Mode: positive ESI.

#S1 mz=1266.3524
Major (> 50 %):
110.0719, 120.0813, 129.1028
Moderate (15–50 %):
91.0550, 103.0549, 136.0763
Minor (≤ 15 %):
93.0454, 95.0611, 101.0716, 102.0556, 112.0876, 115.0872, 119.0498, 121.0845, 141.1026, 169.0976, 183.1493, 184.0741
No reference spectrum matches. No formula scored well. Fragments with one fitting formula: 136.0763 C8H10NO+, 129.1028 C6H13N2O+, 120.0813 C8H10N+, 115.0872 C5H11N2O+, 112.0876 C5H10N3+, 110.0719 C5H8N3+, 103.0549 C8H7+, 102.0556 C4H8NO2+, 101.0716 C4H9N2O+, 95.0611 C5H7N2+, 93.0454 C5H5N2+, 91.0550 C7H7+. Commonly read as 136.0763 (tyrosine immonium), 120.0813 (phenylalanine immonium), 110.0719 (histidine immonium), though other structures fit. Retention time: 6.0 min.

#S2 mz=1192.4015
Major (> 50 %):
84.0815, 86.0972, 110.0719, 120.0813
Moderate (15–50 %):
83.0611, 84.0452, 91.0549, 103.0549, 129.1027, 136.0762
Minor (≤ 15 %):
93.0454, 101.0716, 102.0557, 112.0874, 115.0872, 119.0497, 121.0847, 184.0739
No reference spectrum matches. No formula scored well. Fragments with one fitting formula: 120.0813 C8H10N+, 115.0872 C5H11N2O+, 112.0874 C5H10N3+, 110.0719 C5H8N3+, 103.0549 C8H7+, 102.0557 C4H8NO2+, 101.0716 C4H9N2O+, 93.0454 C5H5N2+, 91.0549 C7H7+, 86.0972 C5H12N+, 84.0815 C5H10N+, 84.0452 C4H6NO+, 83.0611 C4H7N2+. Commonly read as 120.0813 (phenylalanine immonium), 110.0719 (histidine immonium), 91.0549 (benzyl or tropylium), though other structures fit. Retention time: 6.0 min.

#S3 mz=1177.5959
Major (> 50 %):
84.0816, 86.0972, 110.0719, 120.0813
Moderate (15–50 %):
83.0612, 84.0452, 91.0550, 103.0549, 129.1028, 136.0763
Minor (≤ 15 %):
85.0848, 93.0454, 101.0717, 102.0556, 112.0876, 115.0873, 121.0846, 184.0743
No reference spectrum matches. No formula scored well. Fragments with one fitting formula: 136.0763 C8H10NO+, 129.1028 C6H13N2O+, 120.0813 C8H10N+, 115.0873 C5H11N2O+, 112.0876 C5H10N3+, 110.0719 C5H8N3+, 103.0549 C8H7+, 102.0556 C4H8NO2+, 101.0717 C4H9N2O+, 93.0454 C5H5N2+, 91.0550 C7H7+, 86.0972 C5H12N+, 84.0816 C5H10N+, 84.0452 C4H6NO+, 83.0612 C4H7N2+. Commonly read as 136.0763 (tyrosine immonium), 120.0813 (phenylalanine immonium), 110.0719 (histidine immonium), though other structures fit. Retention time: 6.0 min.

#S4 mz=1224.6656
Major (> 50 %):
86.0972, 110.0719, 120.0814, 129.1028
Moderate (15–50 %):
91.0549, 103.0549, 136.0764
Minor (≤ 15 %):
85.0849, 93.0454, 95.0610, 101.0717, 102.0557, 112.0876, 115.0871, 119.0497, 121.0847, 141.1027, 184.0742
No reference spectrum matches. No formula scored well. Fragments with one fitting formula: 136.0764 C8H10NO+, 129.1028 C6H13N2O+, 120.0814 C8H10N+, 115.0871 C5H11N2O+, 112.0876 C5H10N3+, 110.0719 C5H8N3+, 103.0549 C8H7+, 102.0557 C4H8NO2+, 101.0717 C4H9N2O+, 95.0610 C5H7N2+, 93.0454 C5H5N2+, 91.0549 C7H7+, 86.0972 C5H12N+. Commonly read as 136.0764 (tyrosine immonium), 120.0814 (phenylalanine immonium), 110.0719 (histidine immonium), though other structures fit. Retention time: 6.0 min.

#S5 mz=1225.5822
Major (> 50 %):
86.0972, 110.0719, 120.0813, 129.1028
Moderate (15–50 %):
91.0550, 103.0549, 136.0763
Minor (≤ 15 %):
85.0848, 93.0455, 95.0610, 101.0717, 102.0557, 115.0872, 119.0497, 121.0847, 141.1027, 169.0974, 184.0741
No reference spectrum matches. No formula scored well. Fragments with one fitting formula: 136.0763 C8H10NO+, 129.1028 C6H13N2O+, 120.0813 C8H10N+, 115.0872 C5H11N2O+, 110.0719 C5H8N3+, 103.0549 C8H7+, 102.0557 C4H8NO2+, 101.0717 C4H9N2O+, 95.0610 C5H7N2+, 93.0455 C5H5N2+, 91.0550 C7H7+, 86.0972 C5H12N+. Commonly read as 136.0763 (tyrosine immonium), 120.0813 (phenylalanine immonium), 110.0719 (histidine immonium), though other structures fit. Retention time: 6.0 min.

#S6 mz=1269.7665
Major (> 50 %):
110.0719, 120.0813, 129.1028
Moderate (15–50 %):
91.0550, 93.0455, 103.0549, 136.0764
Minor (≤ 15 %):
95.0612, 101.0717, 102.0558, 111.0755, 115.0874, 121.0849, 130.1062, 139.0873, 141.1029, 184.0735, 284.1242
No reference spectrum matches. No formula scored well. Fragments with one fitting formula: 141.1029 C7H13N2O+, 139.0873 C7H11N2O+, 136.0764 C8H10NO+, 129.1028 C6H13N2O+, 120.0813 C8H10N+, 115.0874 C5H11N2O+, 110.0719 C5H8N3+, 103.0549 C8H7+, 102.0558 C4H8NO2+, 101.0717 C4H9N2O+, 95.0612 C5H7N2+, 93.0455 C5H5N2+, 91.0550 C7H7+. Commonly read as 136.0764 (tyrosine immonium), 120.0813 (phenylalanine immonium), 110.0719 (histidine immonium), though other structures fit. Retention time: 6.1 min.

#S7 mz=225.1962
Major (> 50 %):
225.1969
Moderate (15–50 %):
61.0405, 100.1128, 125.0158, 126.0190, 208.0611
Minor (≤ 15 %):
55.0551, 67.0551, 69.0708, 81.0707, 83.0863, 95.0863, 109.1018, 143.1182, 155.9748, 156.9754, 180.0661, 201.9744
[M+H]+ of C13H24N2O; probably Dicyclohexylurea, O=C(NC1CCCCC1)NC1CCCCC1 or a near isomer. Likely class: Organic carbonic acids and derivatives. Retention time: 7.5 min.
Fragment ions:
55.0551: C4H7+ (C9H18N2O lost)
67.0551: C5H7+ (C8H18N2O lost)
69.0708: C5H9+ (C8H16N2O lost)
81.0707: C6H9+ (C7H16N2O lost)
83.0863: C6H11+ (C7H14N2O lost)
95.0863: C7H11+ (C6H14N2O lost)
100.1128: C6H14N+ (C7H11NO lost)
109.1018: C8H13+ (C5H12N2O lost)
143.1182: C7H15N2O+ (C6H10 lost)
225.1969: precursor
Structure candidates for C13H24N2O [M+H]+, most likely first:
Dicyclohexylurea, O=C(NC1CCCCC1)NC1CCCCC1: 0.46
none of these: 0.54

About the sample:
Organism: Mus musculus
Acquired on: Q Exactive Plus
Preparation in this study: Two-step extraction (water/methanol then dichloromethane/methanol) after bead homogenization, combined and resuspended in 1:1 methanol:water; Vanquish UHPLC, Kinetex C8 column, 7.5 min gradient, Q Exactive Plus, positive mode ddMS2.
This injection: extract: methanol-water then dichloromethane-methanol; health: healthy; method: C8 reverse phase, positive polarity, ddMS2, Q Exactive Plus; latitude and longitude as deposited: 35.19 N, 97.44 W; treatment: uninfected control; material: plasma
Dataset: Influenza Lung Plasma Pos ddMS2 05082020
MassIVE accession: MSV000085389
